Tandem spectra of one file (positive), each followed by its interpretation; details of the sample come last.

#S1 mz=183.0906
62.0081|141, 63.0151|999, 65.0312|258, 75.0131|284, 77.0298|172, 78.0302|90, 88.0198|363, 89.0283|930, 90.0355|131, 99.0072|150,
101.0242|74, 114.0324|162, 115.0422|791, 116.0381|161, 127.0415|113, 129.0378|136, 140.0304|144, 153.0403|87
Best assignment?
Tentative composition C12H11N2+. A better scan would help confirm this. Much of the strong signal is not assigned to this ion. It comes off at 1.1 min.

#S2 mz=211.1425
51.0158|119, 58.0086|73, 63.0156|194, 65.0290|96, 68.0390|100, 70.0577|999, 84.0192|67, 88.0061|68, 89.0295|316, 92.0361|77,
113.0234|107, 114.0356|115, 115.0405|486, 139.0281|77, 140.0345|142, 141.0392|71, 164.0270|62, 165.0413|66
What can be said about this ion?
Tentative composition C11H19N2O2+. A better scan would help confirm this. Much of the strong signal is not assigned to this ion. It comes off at 1.1 min.

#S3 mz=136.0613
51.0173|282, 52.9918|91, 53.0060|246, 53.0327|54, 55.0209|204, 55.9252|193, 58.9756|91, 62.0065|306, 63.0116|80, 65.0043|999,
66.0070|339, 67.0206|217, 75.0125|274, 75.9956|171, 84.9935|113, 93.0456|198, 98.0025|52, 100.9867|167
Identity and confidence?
Tentative composition C5H6N5+. A better scan would help confirm this. Much of the strong signal is not assigned to this ion. It comes off at 1.1 min.

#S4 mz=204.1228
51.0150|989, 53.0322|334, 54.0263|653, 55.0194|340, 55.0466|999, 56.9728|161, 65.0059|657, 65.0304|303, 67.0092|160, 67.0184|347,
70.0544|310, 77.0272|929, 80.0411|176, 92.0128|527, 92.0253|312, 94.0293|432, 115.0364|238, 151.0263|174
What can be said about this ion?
Tentative composition C10H14N5+. A better scan would help confirm this. Much of the strong signal is not assigned to this ion. It comes off at 1.1 min.

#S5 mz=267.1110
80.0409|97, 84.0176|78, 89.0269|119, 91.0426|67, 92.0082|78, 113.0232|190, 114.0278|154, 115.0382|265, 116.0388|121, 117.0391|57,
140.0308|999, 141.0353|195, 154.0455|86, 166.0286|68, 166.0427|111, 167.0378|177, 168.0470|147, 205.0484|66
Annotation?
Tentative composition C14H16N2NaO2+. This ion alone may not settle the call. Much of the strong signal is not assigned to this ion. It comes off at 1.1 min.

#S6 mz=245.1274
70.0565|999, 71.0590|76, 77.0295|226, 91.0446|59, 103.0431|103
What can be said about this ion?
Tentative composition C14H17N2O2+. A better scan would help confirm this. Much of the strong signal is not assigned to this ion. It comes off at 1.2 min.

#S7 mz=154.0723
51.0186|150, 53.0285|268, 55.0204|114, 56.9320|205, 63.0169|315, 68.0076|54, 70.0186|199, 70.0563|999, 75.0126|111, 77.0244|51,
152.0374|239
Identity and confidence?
Tentative composition C5H8N5O+. This ion alone may not settle the call. Much of the strong signal is not assigned to this ion. It comes off at 1.2 min.

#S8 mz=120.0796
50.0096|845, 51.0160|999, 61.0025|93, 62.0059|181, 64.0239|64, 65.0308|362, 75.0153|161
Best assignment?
Tentative composition C8H10N+. Much of the strong signal is not assigned to this ion. It comes off at 1.2 min.

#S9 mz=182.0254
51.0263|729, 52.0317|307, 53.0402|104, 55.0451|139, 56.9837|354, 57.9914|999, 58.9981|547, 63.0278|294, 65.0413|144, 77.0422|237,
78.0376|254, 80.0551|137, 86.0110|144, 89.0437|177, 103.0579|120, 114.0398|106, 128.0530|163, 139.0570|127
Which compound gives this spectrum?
Tentative composition C8H8NO2S+. A better scan would help confirm this. Much of the strong signal is not assigned to this ion. It comes off at 1.2 min.

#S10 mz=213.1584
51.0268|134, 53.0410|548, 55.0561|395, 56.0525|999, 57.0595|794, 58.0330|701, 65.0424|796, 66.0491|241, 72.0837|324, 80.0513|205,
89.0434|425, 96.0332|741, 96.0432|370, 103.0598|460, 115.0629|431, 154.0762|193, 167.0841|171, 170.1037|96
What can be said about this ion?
The ion is C11H21N2O2+. A better scan would help confirm this. Much of the strong signal is not assigned to this ion. It comes off at 1.3 min.

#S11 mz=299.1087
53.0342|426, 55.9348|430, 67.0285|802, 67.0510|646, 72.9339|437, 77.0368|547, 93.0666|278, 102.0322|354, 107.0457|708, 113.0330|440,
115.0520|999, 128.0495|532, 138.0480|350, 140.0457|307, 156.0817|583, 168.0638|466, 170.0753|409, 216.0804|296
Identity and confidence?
Small ions: 128.0495 C9H6N+, 113.0330 C4H5N2O2+, 67.0285 C3H3N2+. It comes off at 1.3 min.

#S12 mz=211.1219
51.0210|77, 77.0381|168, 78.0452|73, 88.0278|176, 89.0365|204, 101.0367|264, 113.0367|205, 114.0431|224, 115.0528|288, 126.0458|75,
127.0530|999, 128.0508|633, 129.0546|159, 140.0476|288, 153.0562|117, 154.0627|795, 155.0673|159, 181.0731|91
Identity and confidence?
Tentative composition C14H15N2+. A better scan would help confirm this. It comes off at 1.3 min.

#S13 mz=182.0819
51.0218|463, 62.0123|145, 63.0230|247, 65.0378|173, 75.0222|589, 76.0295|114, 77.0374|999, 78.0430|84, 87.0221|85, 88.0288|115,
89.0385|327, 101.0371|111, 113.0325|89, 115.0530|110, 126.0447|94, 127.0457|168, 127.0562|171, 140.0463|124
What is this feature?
Small ions: 89.0385 C7H5+, 63.0230 C5H3+. Tentative formulas, best first: C9H12NO3+ 0.39. It comes off at 1.3 min.

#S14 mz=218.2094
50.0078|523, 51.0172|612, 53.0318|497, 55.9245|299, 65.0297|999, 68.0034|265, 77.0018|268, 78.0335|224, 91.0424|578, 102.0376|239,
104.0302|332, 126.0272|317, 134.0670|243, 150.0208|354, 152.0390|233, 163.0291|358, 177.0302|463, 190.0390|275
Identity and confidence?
Tentative composition C12H28NO2+. A better scan would help confirm this. Much of the strong signal is not assigned to this ion. It comes off at 1.4 min.

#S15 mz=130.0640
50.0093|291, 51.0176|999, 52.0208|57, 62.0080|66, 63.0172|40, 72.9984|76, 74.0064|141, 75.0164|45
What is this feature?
Tentative composition C9H8N+. Much of the strong signal is not assigned to this ion. It comes off at 1.4 min.

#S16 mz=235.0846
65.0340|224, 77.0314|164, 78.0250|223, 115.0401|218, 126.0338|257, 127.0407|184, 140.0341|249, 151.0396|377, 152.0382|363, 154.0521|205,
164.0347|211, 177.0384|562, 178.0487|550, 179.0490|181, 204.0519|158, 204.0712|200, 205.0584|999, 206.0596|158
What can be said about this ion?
Tentative composition C15H11N2O+. A better scan would help confirm this. Much of the strong signal is not assigned to this ion. It comes off at 1.4 min.

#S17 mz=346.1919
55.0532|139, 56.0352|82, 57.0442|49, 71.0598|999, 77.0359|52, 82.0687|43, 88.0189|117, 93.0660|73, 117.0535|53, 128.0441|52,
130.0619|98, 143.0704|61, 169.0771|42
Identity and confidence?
Small ions: 117.0535 C5H9O3+, 71.0598 C3H7N2+, 55.0532 C4H7+. It comes off at 1.4 min.

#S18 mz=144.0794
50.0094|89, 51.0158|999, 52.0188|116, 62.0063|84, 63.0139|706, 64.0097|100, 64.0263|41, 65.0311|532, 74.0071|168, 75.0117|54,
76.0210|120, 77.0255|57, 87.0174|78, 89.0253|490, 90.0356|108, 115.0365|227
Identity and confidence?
The ion is C10H10N+. A better scan would help confirm this. Much of the strong signal is not assigned to this ion. It comes off at 1.4 min.

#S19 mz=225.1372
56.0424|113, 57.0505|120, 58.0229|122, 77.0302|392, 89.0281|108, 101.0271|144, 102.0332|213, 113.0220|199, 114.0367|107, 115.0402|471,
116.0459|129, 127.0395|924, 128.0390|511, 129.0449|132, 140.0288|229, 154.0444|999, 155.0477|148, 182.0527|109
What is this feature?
The ion is C15H17N2+. A better scan would help confirm this. Much of the strong signal is not assigned to this ion. It comes off at 1.4 min.

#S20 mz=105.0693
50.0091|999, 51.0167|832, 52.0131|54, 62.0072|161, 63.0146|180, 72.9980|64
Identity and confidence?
The ion is C8H9+. Much of the strong signal is not assigned to this ion. It comes off at 1.4 min.

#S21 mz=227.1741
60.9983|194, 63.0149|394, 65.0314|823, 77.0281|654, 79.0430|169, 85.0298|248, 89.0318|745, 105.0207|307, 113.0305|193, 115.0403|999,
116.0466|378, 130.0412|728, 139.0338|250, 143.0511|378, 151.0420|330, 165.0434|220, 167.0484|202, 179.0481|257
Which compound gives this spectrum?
Tentative composition C12H23N2O2+. A better scan would help confirm this. Much of the strong signal is not assigned to this ion. It comes off at 1.5 min.

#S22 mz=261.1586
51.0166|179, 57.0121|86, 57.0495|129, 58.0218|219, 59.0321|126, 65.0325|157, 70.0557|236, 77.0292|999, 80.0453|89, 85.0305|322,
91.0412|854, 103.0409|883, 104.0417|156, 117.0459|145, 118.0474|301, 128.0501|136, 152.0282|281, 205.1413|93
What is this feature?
Tentative composition C15H21N2O2+. A better scan would help confirm this. Much of the strong signal is not assigned to this ion. It comes off at 1.5 min.

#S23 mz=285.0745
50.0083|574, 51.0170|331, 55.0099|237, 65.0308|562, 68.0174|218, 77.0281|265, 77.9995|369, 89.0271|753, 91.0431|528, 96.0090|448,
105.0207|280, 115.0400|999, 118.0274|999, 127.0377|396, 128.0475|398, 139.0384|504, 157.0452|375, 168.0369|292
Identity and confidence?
The ion is C16H13O5+. A better scan would help confirm this. Much of the strong signal is not assigned to this ion. It comes off at 1.5 min.

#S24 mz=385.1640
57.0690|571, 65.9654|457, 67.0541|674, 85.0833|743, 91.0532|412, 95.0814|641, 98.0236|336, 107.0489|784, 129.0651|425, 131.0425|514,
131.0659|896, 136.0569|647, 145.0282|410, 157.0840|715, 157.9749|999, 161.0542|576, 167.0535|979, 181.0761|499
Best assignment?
Small ions: 98.0236 C4H4NO2+, 57.0690 C4H9+. It comes off at 1.5 min.

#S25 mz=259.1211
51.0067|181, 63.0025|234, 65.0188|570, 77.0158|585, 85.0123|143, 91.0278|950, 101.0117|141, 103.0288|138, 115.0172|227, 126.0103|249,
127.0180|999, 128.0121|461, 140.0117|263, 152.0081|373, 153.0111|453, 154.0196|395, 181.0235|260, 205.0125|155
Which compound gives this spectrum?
The ion is C18H15N2+. A better scan would help confirm this. Much of the strong signal is not assigned to this ion. It comes off at 1.5 min.

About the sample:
Source: Antarctic bacteria
Acquired on: Agilent QTOF
Medium: IMA
Treatment: lipopolysaccharide (LPS)
Study: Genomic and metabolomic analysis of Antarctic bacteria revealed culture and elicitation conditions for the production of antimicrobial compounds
